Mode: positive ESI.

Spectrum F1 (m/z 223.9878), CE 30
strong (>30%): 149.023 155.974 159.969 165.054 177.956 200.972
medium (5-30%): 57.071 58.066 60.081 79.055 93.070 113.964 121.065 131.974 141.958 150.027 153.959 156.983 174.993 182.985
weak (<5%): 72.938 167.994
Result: Reads as inorganic or metal-containing ion. This scan alone may not settle the call. The spectrum may be mixed. It comes off at 8.7 min.

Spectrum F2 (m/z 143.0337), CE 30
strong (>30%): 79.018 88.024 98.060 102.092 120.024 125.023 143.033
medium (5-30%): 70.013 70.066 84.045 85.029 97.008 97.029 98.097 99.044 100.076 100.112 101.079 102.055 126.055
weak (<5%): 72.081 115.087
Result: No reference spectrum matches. No formula scored well. Precursor loses H2O to 125.023, CH2O2 + H2O to 79.018. Low-mass fragments fit 125.023 C6H5O3+, 99.044 C5H7O2+, 97.029 C5H5O2+, 85.029 C4H5O2+, 79.018 C5H3O+. The spectrum may be mixed. It comes off at 8.6 min.

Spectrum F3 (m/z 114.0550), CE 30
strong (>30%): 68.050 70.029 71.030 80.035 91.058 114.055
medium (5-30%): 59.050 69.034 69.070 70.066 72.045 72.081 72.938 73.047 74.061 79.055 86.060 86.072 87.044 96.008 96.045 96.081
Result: C5H8NO2+; most likely C5H7NO2 as [M+H]+. No structure assigned. The spectrum may be mixed. It comes off at 8.6 min.

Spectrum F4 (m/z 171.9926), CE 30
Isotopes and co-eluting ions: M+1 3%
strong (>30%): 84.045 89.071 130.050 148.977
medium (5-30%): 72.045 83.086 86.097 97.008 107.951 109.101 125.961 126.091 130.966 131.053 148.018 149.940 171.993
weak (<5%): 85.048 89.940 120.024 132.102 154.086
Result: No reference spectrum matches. No formula scored well. It comes off at 8.6 min.

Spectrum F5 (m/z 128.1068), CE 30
strong (>30%): 82.066 [C5H8N+] 83.061 84.045 [C4H6NO+] 100.076 [C5H10NO+] 128.107 [C7H14NO+ precursor]
medium (5-30%): 55.055 [C4H7+] 57.034 [C3H5O+] 57.045 57.071 [C4H9+] 69.034 [C4H5O+] 69.070 [C5H9+] 71.050 [C4H7O+] 73.065 [C4H9O+] 83.050 [C5H7O+] 83.086 [C6H11+] 86.060 [C4H8NO+] 86.097 [C5H12N+] 87.044 110.024 110.060 111.044 111.117
Result: C7H14NO+; most likely C7H13NO as [M+H]+. No structure assigned. The spectrum may be mixed. It comes off at 8.7 min.

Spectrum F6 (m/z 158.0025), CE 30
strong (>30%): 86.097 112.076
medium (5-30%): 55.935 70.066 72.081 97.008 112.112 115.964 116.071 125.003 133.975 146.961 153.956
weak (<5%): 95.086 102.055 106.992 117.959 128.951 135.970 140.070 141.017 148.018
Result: Reads as iron adduct ion (FeC5H10O2+). This scan alone may not settle the call. The spectrum may be mixed. It comes off at 8.7 min.

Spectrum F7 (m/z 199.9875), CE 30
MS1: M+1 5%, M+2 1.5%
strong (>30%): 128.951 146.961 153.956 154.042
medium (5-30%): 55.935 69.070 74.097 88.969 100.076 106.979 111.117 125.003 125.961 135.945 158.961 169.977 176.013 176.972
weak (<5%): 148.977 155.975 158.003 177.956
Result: Reads as inorganic or metal-containing ion. It comes off at 8.7 min.

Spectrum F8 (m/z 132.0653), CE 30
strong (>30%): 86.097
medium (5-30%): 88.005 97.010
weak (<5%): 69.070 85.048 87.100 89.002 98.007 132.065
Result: Best ion formula, uncertain: C5H10NO3+. Much of the strong signal is not assigned to this ion. The spectrum may be mixed. It comes off at 8.7 min.

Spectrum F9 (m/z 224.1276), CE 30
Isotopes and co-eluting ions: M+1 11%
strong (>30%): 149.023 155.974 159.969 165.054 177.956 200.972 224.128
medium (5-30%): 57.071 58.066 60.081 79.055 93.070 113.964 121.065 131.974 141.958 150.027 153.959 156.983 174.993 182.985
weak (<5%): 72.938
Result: Best ion formula, uncertain: C12H18NO3+. Much of the strong signal is not assigned to this ion. It comes off at 8.7 min.

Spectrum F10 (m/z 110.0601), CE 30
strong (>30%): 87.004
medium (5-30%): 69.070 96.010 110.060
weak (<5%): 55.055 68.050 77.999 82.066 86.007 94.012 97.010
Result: Best ion formula, uncertain: C6H8NO+. This spectrum alone may not be enough to confirm it. Much of the strong signal is not assigned to this ion. The spectrum may be mixed. It comes off at 8.6 min.

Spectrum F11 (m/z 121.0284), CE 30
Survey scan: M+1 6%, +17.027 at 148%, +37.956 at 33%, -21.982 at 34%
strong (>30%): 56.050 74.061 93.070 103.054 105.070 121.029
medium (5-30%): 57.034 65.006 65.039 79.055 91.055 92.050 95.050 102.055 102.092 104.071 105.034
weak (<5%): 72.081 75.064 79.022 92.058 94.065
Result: Best ion formula, uncertain: C7H5O2+. This spectrum alone may not be enough to confirm it. It comes off at 8.7 min.

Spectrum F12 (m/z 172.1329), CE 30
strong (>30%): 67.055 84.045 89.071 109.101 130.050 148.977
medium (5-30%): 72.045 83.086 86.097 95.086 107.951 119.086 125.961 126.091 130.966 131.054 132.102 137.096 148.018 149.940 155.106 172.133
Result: C9H18NO2+; most likely C9H17NO2 as [M+H]+. No structure assigned. The spectrum may be mixed. It comes off at 8.7 min.

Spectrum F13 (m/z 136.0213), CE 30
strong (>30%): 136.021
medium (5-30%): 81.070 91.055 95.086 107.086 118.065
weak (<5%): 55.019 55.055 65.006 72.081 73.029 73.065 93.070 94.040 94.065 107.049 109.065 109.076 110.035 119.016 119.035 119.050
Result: Best ion formula, uncertain: C7H6NS+. This spectrum alone may not be enough to confirm it. The spectrum may be mixed. It comes off at 8.6 min.

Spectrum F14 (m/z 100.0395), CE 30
strong (>30%): 58.029 [C2H4NO+] 60.045 69.034
medium (5-30%): 82.065 98.060
Result: C4H6NO2+; most likely C4H5NO2 as [M+H]+. No structure assigned. The spectrum may be mixed. It comes off at 8.7 min.

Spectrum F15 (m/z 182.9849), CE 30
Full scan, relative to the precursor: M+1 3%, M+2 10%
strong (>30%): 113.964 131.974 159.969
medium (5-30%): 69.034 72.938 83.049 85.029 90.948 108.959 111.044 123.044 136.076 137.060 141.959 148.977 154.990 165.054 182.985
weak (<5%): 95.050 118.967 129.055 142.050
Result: Reads as inorganic or metal-containing ion. This scan alone may not settle the call. It comes off at 8.7 min.

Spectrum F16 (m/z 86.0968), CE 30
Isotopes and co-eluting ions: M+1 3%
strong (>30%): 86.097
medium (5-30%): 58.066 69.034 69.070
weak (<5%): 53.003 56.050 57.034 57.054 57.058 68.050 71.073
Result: C5H12N+; most likely C5H11N as [M+H]+. No structure assigned. It comes off at 8.7 min.

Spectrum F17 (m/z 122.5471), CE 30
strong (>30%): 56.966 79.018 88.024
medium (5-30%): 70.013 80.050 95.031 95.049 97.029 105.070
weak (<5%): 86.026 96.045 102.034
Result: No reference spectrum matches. No formula scored well. The spectrum may be mixed. It comes off at 8.7 min.

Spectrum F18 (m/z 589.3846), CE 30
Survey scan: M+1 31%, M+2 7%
strong (>30%): 102.092 [C5H12NO+] 206.117 [C12H16NO2+]
medium (5-30%): 84.081 [C5H10N+] 123.117 [C9H15+] 149.059 [C9H9O2+] 184.170 [C11H22NO+] 302.196 [C15H28NO5+] 589.385 [C33H53N2O7+ precursor]
weak (<5%): 70.066 103.095 128.107 [C7H14NO+] 207.121 232.133 [C14H18NO2+] 406.223 [C22H32NO6+]
Result: C33H53N2O7+; most likely C33H52N2O7 as [M+H]+. No structure assigned. Class: Benzene and substituted derivatives. It comes off at 8.7 min.
Chance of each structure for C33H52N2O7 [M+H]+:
  0.13 CC1(C)CC(OC(=O)CCC(=O)OC2CC(C)(C)N(CCOC(=O)c3ccccc3)C(C)(C)C2)CC(C)(C)N1CCO (in silico)
  0.87 something else

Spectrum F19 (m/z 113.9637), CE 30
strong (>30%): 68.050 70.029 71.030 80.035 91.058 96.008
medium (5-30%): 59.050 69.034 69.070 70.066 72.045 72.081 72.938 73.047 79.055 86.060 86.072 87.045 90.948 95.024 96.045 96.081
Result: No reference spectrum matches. No formula scored well. The spectrum may be mixed. It comes off at 8.7 min.

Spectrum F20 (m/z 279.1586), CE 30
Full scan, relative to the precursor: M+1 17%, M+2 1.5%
strong (>30%): 149.023 [C8H5O3+]
medium (5-30%): 57.071 [C4H9+] 150.027
weak (<5%): 167.033
Result: [M+H]+ of C16H22O4; a weak lead is Dibutyl phthalate, CCCCOC(=O)c1ccccc1C(=O)OCCCC or something close to it. Class: Benzene and substituted derivatives. It comes off at 8.7 min.
Chance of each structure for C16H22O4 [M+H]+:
  0.55 Dibutyl phthalate, CCCCOC(=O)c1ccccc1C(=O)OCCCC
  0.11 Diisobutyl phthalate, CC(C)COC(=O)c1ccccc1C(=O)OCC(C)C
  0.34 something else

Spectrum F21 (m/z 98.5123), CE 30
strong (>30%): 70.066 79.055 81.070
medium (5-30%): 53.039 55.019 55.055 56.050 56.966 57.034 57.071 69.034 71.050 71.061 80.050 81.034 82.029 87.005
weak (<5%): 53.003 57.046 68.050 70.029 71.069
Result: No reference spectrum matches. No formula scored well. The spectrum may be mixed. It comes off at 8.7 min.

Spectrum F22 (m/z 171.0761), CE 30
strong (>30%): 84.045 [C4H6NO+] 89.071 [C3H9N2O+] 109.101 130.050 [C5H8NO3+] 148.977
medium (5-30%): 67.055 [C5H7+] 72.045 [C3H6NO+] 83.086 [C6H11+] 97.008 125.961 130.966 146.961 148.018
weak (<5%): 107.951 119.085 120.024 126.091 128.951 129.065 130.008 131.053 155.107
Result: [M+H-H2O]+ of C7H12N2O4; best candidate, uncertain: Aceglutamide, CC(=O)NC(CCC(N)=O)C(=O)O. The spectrum may be mixed. It comes off at 8.7 min.
Chance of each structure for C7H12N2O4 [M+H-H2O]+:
  0.55 Aceglutamide, CC(=O)NC(CCC(N)=O)C(=O)O
  0.45 something else

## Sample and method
Organism or sample type: Mus musculus
MS platform: Thermo Q Exactive Orbitrap
Sample: material: kidney; treatment: unilateral ischemia-reperfusion (UIR); method: positive mode; time: day 21 after surgery; strain: C57BL/6; surgery: UIR
Title: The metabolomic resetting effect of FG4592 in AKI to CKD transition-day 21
